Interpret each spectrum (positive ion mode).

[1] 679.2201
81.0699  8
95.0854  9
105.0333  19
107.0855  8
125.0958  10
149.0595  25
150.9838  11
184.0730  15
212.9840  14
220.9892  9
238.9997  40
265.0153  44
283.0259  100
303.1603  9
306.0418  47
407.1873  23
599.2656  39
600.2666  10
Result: By mass alone: 125.0958 C8H13O+, 107.0855 C8H11+, 95.0854 C7H11+, 81.0699 C6H9+. Elutes at 6.0 min.

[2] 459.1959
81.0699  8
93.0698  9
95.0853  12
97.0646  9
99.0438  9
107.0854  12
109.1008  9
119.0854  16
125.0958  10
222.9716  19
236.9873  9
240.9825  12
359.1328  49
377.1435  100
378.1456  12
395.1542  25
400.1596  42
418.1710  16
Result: By mass alone: 125.0958 C8H13O+, 119.0854 C9H11+, 109.1008 C8H13+, 107.0854 C8H11+, 99.0438 C5H7O2+, 97.0646 C6H9O+, 95.0853 C7H11+, 93.0698 C7H9+, 81.0699 C6H9+. Formula candidates: C20H31N2O10+ 0.43. Elutes at 5.9 min.

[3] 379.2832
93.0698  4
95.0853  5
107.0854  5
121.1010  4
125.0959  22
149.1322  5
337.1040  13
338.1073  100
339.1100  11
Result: Best ion formula, uncertain: C23H39O4+. Another ion of the same compound would help confirm this. Much of the strong signal is not assigned to this ion. Elutes at 6.0 min.

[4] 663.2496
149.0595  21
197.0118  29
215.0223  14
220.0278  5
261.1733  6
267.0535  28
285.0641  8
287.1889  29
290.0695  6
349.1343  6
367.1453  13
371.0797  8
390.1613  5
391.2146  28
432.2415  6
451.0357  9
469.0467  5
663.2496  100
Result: Unknown. Elutes at 6.0 min.

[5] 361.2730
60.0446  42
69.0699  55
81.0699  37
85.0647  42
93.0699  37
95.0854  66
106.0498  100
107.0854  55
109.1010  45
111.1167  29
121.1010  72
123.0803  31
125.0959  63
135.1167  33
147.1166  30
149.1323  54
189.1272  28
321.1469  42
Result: The ion is C23H37O3+. Confidence 0.99. Elutes at 6.1 min.
Fragment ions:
  189.1272 = C13H17O+ (C10H20O2 lost)
  149.1323 = C11H17+
  147.1166 = C11H15+
  135.1167 = C10H15+
  125.0959 = C8H13O+
  123.0803 = C8H11O+
  121.1010 = C9H13+
  111.1167 = C8H15+
  109.1010 = C8H13+
  107.0854 = C8H11+
  95.0854 = C7H11+
  93.0699 = C7H9+
  85.0647 = C5H9O+
  81.0699 = C6H9+
  69.0699 = C5H9+

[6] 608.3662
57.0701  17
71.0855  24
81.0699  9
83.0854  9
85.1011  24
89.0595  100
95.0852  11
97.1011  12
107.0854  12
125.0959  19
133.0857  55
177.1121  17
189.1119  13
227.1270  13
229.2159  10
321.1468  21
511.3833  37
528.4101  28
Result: Losses from the precursor: SO3 to 528.4101. By mass alone: 133.0857 C6H13O3+, 125.0959 C8H13O+, 107.0854 C8H11+, 97.1011 C7H13+, 95.0852 C7H11+, 89.0595 C4H9O2+, 85.1011 C6H13+, 83.0854 C6H11+, 81.0699 C6H9+, 71.0855 C5H11+, 57.0701 C4H9+. Often a marker: 133.0857 (polyethylene glycol unit), 89.0595 (polyethylene glycol unit); isomers are possible. Formula candidates: C29H55ClN3O8+ 0.11. Elutes at 5.9 min.

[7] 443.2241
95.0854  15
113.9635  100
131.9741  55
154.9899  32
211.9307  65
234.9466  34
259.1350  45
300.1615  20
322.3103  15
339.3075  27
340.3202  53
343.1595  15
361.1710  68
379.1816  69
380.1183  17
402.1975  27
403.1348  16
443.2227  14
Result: By mass alone: 95.0854 C7H11+. Elutes at 5.9 min.

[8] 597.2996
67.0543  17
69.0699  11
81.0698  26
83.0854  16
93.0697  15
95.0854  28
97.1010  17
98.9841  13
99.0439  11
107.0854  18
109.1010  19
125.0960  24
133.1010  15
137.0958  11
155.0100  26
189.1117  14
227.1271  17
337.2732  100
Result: A weak lead: LPI 18:2, C27H49O12P, [M+H]+. Confidence 0.60. Elutes at 5.9 min.
Fragment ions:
  337.2732 = C21H37O3+
  227.1271 = C12H19O4+
  189.1117 = C9H17O4+
  155.0100 = C3H8O5P+
  137.0958 = C9H13O+
  133.1010 = C10H13+
  125.0960 = C8H13O+
  109.1010 = C8H13+
  107.0854 = C8H11+
  99.0439 = C5H7O2+
  98.9841 = H4O4P+
  97.1010 = C7H13+
  95.0854 = C7H11+
  93.0697 = C7H9+
  83.0854 = C6H11+
  81.0698 = C6H9+
  69.0699 = C5H9+
  67.0543 = C5H7+

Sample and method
Source given for the study: built environment
Instrument: Q Exactive
Study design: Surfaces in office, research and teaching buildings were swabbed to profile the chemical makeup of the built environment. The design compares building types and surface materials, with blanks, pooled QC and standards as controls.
Setting: office building
Material: metal surface swab
Surface location: garbage_can
Extract: 50% ethanol
Method: C18 positive ESI Q Exactive Plus
Dataset: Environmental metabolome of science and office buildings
Keywords: built environment
